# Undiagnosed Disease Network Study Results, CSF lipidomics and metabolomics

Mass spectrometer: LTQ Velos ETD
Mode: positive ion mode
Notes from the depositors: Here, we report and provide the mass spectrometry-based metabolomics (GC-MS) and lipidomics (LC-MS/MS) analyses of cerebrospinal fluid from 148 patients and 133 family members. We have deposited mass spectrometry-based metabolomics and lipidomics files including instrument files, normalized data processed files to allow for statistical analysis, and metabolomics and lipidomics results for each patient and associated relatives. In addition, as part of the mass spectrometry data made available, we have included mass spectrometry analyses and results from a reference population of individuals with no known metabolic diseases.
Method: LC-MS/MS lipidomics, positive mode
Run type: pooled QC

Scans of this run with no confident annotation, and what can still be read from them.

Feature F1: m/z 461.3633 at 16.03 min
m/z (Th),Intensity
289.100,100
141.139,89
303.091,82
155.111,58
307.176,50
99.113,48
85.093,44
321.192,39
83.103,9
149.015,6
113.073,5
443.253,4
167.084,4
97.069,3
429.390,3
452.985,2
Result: Composition C29H49O4+; not identified further. A better scan would help confirm this. Some main peaks are unassigned, so the spectrum may be mixed.

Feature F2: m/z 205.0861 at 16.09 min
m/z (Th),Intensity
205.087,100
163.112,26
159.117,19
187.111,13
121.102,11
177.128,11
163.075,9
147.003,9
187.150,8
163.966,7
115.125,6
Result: Ion formula probably C12H13O3+. A better scan would help confirm this.

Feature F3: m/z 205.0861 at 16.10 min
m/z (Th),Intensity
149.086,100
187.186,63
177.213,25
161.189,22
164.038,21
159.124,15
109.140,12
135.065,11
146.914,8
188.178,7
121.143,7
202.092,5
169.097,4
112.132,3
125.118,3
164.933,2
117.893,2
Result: Ion formula probably C12H13O3+. A better scan would help confirm this. Some main peaks are unassigned, so the spectrum may be mixed.

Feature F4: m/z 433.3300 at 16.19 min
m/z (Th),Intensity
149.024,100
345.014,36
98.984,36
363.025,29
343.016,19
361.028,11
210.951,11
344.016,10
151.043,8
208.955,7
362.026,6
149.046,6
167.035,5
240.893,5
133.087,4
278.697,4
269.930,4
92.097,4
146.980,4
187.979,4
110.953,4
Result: Ion formula probably C27H45O4+. A better scan would help confirm this.

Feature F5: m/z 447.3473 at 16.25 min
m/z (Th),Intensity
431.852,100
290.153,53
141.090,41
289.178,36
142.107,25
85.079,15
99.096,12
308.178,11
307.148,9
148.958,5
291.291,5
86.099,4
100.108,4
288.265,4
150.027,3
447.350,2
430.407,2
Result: Ion formula probably C28H47O4+. A better scan would help confirm this. Some main peaks are unassigned, so the spectrum may be mixed.

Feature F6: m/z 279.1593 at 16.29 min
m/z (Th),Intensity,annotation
149.024,100,C8H5O3+
279.157,10,precursor
Result: C16H23O4+; most likely C16H22O4 as [M+H]+. No structure assigned. Likely class: Benzene and substituted derivatives.
Chance of each structure for C16H22O4 [M+H]+: 0.30 Dibutyl phthalate, CCCCOC(=O)c1ccccc1C(=O)OCCCC | 0.07 Octyl hydrogen phthalate, CCCCCCCCOC(=O)c1ccccc1C(=O)O | 0.06 Diisobutyl phthalate, CC(C)COC(=O)c1ccccc1C(=O)OCC(C)C | 0.57 not listed

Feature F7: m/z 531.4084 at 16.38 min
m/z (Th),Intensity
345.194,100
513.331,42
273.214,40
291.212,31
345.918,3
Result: Composition C30H59O5S+; not identified further. A better scan would help confirm this. Some main peaks are unassigned, so the spectrum may be mixed.

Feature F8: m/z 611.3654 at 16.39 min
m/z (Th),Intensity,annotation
499.241,100,C32H36O3P+
555.304,22,C36H44O3P+ (C4H8 lost)
443.178,13,C28H28O3P+
Result: Ion formula probably C40H52O3P+. Likely class: Benzene and substituted derivatives.
Chance of each structure for C40H51O3P [M+H]+: 0.10 CC(C)(C)c1ccc(OP(Oc2ccc(-c3ccccc3)cc2)Oc2ccc(C(C)(C)C)cc2C(C)(C)C)c(C(C)(C)C)c1 (in silico) | 0.90 not listed

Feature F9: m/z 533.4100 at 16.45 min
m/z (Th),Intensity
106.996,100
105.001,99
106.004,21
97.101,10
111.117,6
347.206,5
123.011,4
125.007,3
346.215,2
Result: Small ions: 111.117 C8H15+, 97.101 C7H13+.

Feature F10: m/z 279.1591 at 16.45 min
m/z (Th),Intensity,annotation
149.024,100,C8H5O3+
279.156,10,precursor
Result: C16H23O4+; most likely C16H22O4 as [M+H]+. No structure assigned. Likely class: Benzene and substituted derivatives.
Chance of each structure for C16H22O4 [M+H]+: 0.30 Dibutyl phthalate, CCCCOC(=O)c1ccccc1C(=O)OCCCC | 0.06 Octyl hydrogen phthalate, CCCCCCCCOC(=O)c1ccccc1C(=O)O | 0.06 Diisobutyl phthalate, CC(C)COC(=O)c1ccccc1C(=O)OCC(C)C | 0.58 not listed

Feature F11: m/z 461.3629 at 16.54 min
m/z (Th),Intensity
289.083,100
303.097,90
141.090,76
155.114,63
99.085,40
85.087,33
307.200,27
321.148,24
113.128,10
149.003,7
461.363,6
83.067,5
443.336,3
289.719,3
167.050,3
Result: Composition C29H49O4+; not identified further. A better scan would help confirm this. Some main peaks are unassigned, so the spectrum may be mixed.

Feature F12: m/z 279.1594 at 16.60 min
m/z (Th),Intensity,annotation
149.024,100,C8H5O3+
279.158,11,precursor
Result: C16H23O4+; most likely C16H22O4 as [M+H]+. No structure assigned. Likely class: Benzene and substituted derivatives.
Chance of each structure for C16H22O4 [M+H]+: 0.30 Dibutyl phthalate, CCCCOC(=O)c1ccccc1C(=O)OCCCC | 0.07 Octyl hydrogen phthalate, CCCCCCCCOC(=O)c1ccccc1C(=O)O | 0.06 Diisobutyl phthalate, CC(C)COC(=O)c1ccccc1C(=O)OCC(C)C | 0.57 not listed

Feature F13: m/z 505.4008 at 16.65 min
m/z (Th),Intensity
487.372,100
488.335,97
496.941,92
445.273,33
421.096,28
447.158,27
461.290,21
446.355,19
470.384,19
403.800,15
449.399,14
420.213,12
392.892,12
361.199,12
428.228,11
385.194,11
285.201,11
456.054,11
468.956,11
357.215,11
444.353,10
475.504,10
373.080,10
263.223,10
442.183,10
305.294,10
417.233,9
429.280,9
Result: Ion formula probably C30H53N2O4+. A better scan would help confirm this. Some main peaks are unassigned, so the spectrum may be mixed.

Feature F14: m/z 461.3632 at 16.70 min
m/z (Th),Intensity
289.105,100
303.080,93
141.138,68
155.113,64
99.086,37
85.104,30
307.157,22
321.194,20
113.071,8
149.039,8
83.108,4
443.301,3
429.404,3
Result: Composition C29H49O4+; not identified further. A better scan would help confirm this. Some main peaks are unassigned, so the spectrum may be mixed.

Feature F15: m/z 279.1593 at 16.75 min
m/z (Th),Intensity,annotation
149.024,100,C8H5O3+
279.158,9,precursor
95.086,2,
Result: [M+H]+ of C16H22O4; a weak lead is Dibutyl phthalate, CCCCOC(=O)c1ccccc1C(=O)OCCCC or something close to it. Likely class: Benzene and substituted derivatives.
Chance of each structure for C16H22O4 [M+H]+: 0.52 Dibutyl phthalate, CCCCOC(=O)c1ccccc1C(=O)OCCCC | 0.05 Octyl hydrogen phthalate, CCCCCCCCOC(=O)c1ccccc1C(=O)O | 0.05 Diisobutyl phthalate, CC(C)COC(=O)c1ccccc1C(=O)OCC(C)C | 0.38 not listed

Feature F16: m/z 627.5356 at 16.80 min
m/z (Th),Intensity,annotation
341.306,100,C21H41O3+
627.537,41,precursor
95.086,28,C7H11+
119.086,22,C9H11+
203.180,21,C15H23+
91.054,18,C7H7+
109.101,18,C8H13+
133.102,16,C10H13+
105.070,15,C8H9+
395.316,11,C24H43O4+
93.070,11,C7H9+
123.117,10,C9H15+
147.117,9,C11H15+
131.086,9,C10H11+
97.101,9,C7H13+
121.101,9,C9H13+
117.070,7,C9H9+
269.227,7,C20H29+
107.086,6,C8H11+
145.102,6,C11H13+
137.133,6,C10H17+
267.269,5,C18H35O+
171.117,5,C13H15+
157.102,5,C12H13+
111.117,5,C8H15+
175.149,5,C13H19+
161.133,4,C12H17+
135.117,4,C10H15+
Result: Ion formula probably C41H71O4+.

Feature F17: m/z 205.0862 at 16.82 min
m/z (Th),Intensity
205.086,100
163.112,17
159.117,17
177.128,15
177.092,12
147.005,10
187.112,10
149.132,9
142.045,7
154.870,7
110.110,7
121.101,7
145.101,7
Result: Ion formula probably C12H13O3+. A better scan would help confirm this.

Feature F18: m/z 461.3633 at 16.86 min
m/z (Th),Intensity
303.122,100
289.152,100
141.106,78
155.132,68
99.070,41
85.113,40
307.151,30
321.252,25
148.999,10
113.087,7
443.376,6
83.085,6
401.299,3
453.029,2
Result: Composition C29H49O4+; not identified further. A better scan would help confirm this. Some main peaks are unassigned, so the spectrum may be mixed.

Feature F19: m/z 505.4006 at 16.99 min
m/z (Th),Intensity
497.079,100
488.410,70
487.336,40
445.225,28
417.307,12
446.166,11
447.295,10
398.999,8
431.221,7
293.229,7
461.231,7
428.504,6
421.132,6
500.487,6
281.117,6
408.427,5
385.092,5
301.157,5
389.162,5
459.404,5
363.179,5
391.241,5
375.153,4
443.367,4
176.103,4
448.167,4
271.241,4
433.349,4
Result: Ion formula probably C30H53N2O4+. A better scan would help confirm this. Some main peaks are unassigned, so the spectrum may be mixed.
